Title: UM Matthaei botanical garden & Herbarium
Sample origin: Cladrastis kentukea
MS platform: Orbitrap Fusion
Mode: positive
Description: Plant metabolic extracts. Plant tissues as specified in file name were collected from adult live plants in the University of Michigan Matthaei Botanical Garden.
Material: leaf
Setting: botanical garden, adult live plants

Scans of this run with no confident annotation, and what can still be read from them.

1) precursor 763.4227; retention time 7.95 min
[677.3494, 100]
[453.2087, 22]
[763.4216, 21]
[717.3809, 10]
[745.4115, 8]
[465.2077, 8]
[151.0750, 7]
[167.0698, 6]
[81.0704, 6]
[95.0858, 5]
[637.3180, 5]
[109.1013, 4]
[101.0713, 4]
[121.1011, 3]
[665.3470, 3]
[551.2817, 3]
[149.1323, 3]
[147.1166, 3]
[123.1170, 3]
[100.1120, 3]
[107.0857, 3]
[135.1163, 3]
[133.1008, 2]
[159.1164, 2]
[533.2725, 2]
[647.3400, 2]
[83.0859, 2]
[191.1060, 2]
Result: Tentative composition C39H64NaO13+.
Annotated peaks: m/z 763.4216 C39H64NaO13+ precursor; m/z 745.4115 C39H62NaO12+ loss of H2O; m/z 717.3809 C37H58NaO12+ loss of C2H6O; m/z 677.3494 C34H54NaO12+ loss of C5H10O; m/z 637.3180 C31H50NaO12+; m/z 465.2077 C22H34NaO9+; m/z 453.2087 C21H34NaO9+; m/z 167.0698 C9H11O3+; m/z 151.0750 C9H11O2+; m/z 109.1013 C8H13+; m/z 95.0858 C7H11+; m/z 81.0704 C6H9+

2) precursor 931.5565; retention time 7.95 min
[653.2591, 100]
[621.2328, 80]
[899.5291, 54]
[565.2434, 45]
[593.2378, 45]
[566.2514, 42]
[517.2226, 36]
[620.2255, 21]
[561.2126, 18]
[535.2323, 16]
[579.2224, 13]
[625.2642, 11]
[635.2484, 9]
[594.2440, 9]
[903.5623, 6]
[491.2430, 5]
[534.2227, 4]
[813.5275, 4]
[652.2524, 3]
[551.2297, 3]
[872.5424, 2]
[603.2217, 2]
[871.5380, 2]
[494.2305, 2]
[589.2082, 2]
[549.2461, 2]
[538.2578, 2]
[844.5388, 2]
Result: Tentative composition C56H75N4O8+.
Annotated peaks: m/z 903.5623 C55H75N4O7+ loss of CO; m/z 899.5291 C55H71N4O7+ loss of CH4O; m/z 653.2591 C36H37N4O8+; m/z 635.2484 C36H35N4O7+; m/z 625.2642 C35H37N4O7+; m/z 621.2328 C35H33N4O7+; m/z 620.2255 C37H34NO8+; m/z 593.2378 C34H33N4O6+; m/z 579.2224 C33H31N4O6+; m/z 565.2434 C33H33N4O5+; m/z 561.2126 C33H29N4O5+; m/z 534.2227 C29H32N3O7+
Structure candidates for C56H74N4O8 [M+H]+, most likely first: 0.16 C=CC1=C(C)C2=NC1=CC1=NC(=C(CC)C1=CO)C=C1N=C3C(=C1C)C(=O)OC(OC)(C(=O)OC)C3=C1NC(=C2)C(C)C1CCC(=O)OCC=C(C)CCCC(C)CCCC(C)CCCC(C)C; 0.13 C=CC1=C(C)C2=NC1=CC1=NC(=C(CC)C1=CO)C=C1N=C(C(C(=O)OC)=C1C)C(C(=O)C(=O)OC)=C1NC(=C2)C(C)C1CCC(=O)OCC=C(C)CCCC(C)CCCC(C)CCCC(C)C; 0.71 none of these

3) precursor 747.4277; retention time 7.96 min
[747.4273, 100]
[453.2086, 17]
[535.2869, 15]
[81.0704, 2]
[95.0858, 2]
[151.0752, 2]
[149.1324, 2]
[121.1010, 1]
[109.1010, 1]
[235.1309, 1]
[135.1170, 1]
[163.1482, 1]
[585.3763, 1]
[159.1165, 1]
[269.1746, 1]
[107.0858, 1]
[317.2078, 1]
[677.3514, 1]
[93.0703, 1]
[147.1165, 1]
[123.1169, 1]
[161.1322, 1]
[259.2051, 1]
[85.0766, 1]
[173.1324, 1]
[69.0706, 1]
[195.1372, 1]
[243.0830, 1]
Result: Tentative composition C39H64NaO12+. Another ion of the same compound would help confirm this.
Annotated peaks: m/z 747.4273 C39H64NaO12+ precursor; m/z 677.3514 C34H54NaO12+ loss of C5H10; m/z 585.3763 C33H54NaO7+; m/z 535.2869 C27H44NaO9+; m/z 453.2086 C21H34NaO9+; m/z 317.2078 C18H30NaO3+; m/z 269.1746 C15H25O4+; m/z 235.1309 C12H20NaO3+; m/z 163.1482 C12H19+; m/z 159.1165 C12H15+; m/z 151.0752 C9H11O2+; m/z 149.1324 C11H17+; m/z 147.1165 C11H15+; m/z 135.1170 C10H15+; m/z 109.1010 C8H13+; m/z 107.0858 C8H11+; m/z 95.0858 C7H11+; m/z 93.0703 C7H9+; m/z 81.0704 C6H9+

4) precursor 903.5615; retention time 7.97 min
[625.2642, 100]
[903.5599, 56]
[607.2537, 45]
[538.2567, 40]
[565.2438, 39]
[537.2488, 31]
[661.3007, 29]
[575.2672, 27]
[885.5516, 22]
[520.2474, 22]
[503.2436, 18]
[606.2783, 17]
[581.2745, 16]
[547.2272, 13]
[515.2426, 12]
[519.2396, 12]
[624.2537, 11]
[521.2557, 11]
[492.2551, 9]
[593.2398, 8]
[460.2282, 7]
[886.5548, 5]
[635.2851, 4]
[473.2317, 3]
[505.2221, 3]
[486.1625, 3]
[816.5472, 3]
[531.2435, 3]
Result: Tentatively C=Cc1c(C)c2cc3nc(c4c5nc(cc6[nH]c(cc1[nH]2)c(C)c6CC)C(C)=C5C(=O)OC4(O)C(=O)OC)C(CCC(=O)OCC=C(C)CCCC(C)CCCC(C)CCCC(C)C)C3C or a related isomer (C55H74N4O7, [M+H]+).
Annotated peaks: m/z 903.5599 C55H75N4O7+ precursor; m/z 885.5516 C55H73N4O6+ loss of H2O; m/z 661.3007 C39H41N4O6+; m/z 625.2642 C35H37N4O7+; m/z 607.2537 C35H35N4O6+; m/z 593.2398 C34H33N4O6+; m/z 581.2745 C34H37N4O5+; m/z 565.2438 C33H33N4O5+; m/z 537.2488 C32H33N4O4+; m/z 520.2474 C34H34NO4+; m/z 460.2282 C32H30NO2+
Structure candidates for C55H74N4O7 [M+H]+, most likely first: 0.59 C=Cc1c(C)c2cc3nc(c4c5nc(cc6[nH]c(cc1[nH]2)c(C)c6CC)C(C)=C5C(=O)OC4(O)C(=O)OC)C(CCC(=O)OCC=C(C)CCCC(C)CCCC(C)CCCC(C)C)C3C; 0.41 none of these

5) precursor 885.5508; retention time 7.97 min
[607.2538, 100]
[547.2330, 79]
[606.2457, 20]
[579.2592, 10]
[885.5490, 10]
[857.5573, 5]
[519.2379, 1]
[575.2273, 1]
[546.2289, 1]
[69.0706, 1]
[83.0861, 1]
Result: Tentatively Pheophytin-b, C=Cc1c(C)c2cc3nc(c4c5[nH]c(cc6nc(cc1[nH]2)C(C=O)=C6CC)c(C)c5C(=O)C4C(=O)OC)C(CCC(=O)OCC=C(C)CCCC(C)CCCC(C)CCCC(C)C)C3C or a related isomer (C55H72N4O6, [M+H]+).
Annotated peaks: m/z 885.5490 C55H73N4O6+ precursor; m/z 857.5573 C54H73N4O5+ loss of CO; m/z 607.2538 C35H35N4O6+; m/z 606.2457 C35H34N4O6+•; m/z 579.2592 C34H35N4O5+; m/z 547.2330 C33H31N4O4+
Structure candidates for C55H72N4O6 [M+H]+, most likely first: 0.67 Pheophytin-b, C=Cc1c(C)c2cc3nc(c4c5[nH]c(cc6nc(cc1[nH]2)C(C=O)=C6CC)c(C)c5C(=O)C4C(=O)OC)C(CCC(=O)OCC=C(C)CCCC(C)CCCC(C)CCCC(C)C)C3C; 0.33 none of these

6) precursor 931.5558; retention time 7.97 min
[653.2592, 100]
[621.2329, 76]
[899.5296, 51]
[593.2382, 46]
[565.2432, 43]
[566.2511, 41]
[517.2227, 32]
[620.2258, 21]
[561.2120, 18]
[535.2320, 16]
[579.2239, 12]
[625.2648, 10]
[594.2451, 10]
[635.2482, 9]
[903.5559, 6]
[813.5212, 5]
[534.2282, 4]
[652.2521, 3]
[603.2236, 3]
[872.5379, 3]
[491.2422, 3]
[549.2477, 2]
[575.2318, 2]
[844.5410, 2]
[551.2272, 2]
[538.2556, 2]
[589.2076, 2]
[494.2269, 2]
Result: Tentative composition C56H75N4O8+.
Annotated peaks: m/z 899.5296 C55H71N4O7+ loss of CH4O; m/z 813.5212 C53H69N2O5+; m/z 653.2592 C36H37N4O8+; m/z 635.2482 C36H35N4O7+; m/z 625.2648 C35H37N4O7+; m/z 621.2329 C35H33N4O7+; m/z 620.2258 C37H34NO8+; m/z 593.2382 C34H33N4O6+; m/z 579.2239 C33H31N4O6+; m/z 565.2432 C33H33N4O5+; m/z 561.2120 C33H29N4O5+
Structure candidates for C56H74N4O8 [M+H]+, most likely first: 0.16 C=CC1=C(C)C2=NC1=CC1=NC(=C(CC)C1=CO)C=C1N=C3C(=C1C)C(=O)OC(OC)(C(=O)OC)C3=C1NC(=C2)C(C)C1CCC(=O)OCC=C(C)CCCC(C)CCCC(C)CCCC(C)C; 0.13 C=CC1=C(C)C2=NC1=CC1=NC(=C(CC)C1=CO)C=C1N=C(C(C(=O)OC)=C1C)C(C(=O)C(=O)OC)=C1NC(=C2)C(C)C1CCC(=O)OCC=C(C)CCCC(C)CCCC(C)CCCC(C)C; 0.71 none of these

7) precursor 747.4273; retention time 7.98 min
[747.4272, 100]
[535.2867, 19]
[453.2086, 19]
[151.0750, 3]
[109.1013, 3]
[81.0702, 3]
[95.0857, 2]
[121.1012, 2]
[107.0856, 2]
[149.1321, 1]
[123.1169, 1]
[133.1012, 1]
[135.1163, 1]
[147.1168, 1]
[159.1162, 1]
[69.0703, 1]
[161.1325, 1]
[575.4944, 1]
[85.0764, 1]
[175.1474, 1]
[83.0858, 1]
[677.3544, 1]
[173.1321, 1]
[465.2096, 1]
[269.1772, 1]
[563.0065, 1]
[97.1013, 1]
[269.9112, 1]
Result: Tentative composition C39H64NaO12+. Another ion of the same compound would help confirm this.
Annotated peaks: m/z 747.4272 C39H64NaO12+ precursor; m/z 535.2867 C27H44NaO9+; m/z 453.2086 C21H34NaO9+; m/z 175.1474 C13H19+; m/z 173.1321 C13H17+; m/z 161.1325 C12H17+; m/z 159.1162 C12H15+; m/z 151.0750 C9H11O2+; m/z 149.1321 C11H17+; m/z 147.1168 C11H15+; m/z 135.1163 C10H15+; m/z 133.1012 C10H13+; m/z 123.1169 C9H15+; m/z 109.1013 C8H13+; m/z 107.0856 C8H11+; m/z 97.1013 C7H13+; m/z 95.0857 C7H11+; m/z 83.0858 C6H11+; m/z 81.0702 C6H9+; m/z 69.0703 C5H9+

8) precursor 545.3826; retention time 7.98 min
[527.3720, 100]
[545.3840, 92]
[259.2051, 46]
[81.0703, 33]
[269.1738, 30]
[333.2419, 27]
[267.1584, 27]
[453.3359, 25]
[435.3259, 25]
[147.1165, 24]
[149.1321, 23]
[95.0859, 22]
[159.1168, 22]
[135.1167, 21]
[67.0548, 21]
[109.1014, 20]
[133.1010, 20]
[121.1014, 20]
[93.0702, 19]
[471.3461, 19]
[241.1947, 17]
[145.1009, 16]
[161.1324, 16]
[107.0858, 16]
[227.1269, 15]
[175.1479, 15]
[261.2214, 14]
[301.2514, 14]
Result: Tentative composition C33H53O6+. A better scan would help confirm this.
Annotated peaks: m/z 545.3840 C33H53O6+ precursor; m/z 527.3720 C33H51O5+ loss of H2O; m/z 471.3461 C30H47O4+ loss of C3H6O2; m/z 453.3359 C30H45O3+ loss of C3H8O3; m/z 435.3259 C30H43O2+; m/z 333.2419 C21H33O3+; m/z 301.2514 C21H33O+; m/z 269.1738 C15H25O4+; m/z 267.1584 C15H23O4+; m/z 261.2214 C18H29O+; m/z 259.2051 C18H27O+; m/z 241.1947 C18H25+; m/z 227.1269 C12H19O4+; m/z 175.1479 C13H19+; m/z 161.1324 C12H17+; m/z 159.1168 C12H15+; m/z 149.1321 C11H17+; m/z 147.1165 C11H15+; m/z 145.1009 C11H13+; m/z 135.1167 C10H15+; m/z 133.1010 C10H13+; m/z 109.1014 C8H13+; m/z 107.0858 C8H11+; m/z 95.0859 C7H11+; m/z 93.0702 C7H9+; m/z 81.0703 C6H9+; m/z 67.0548 C5H7+
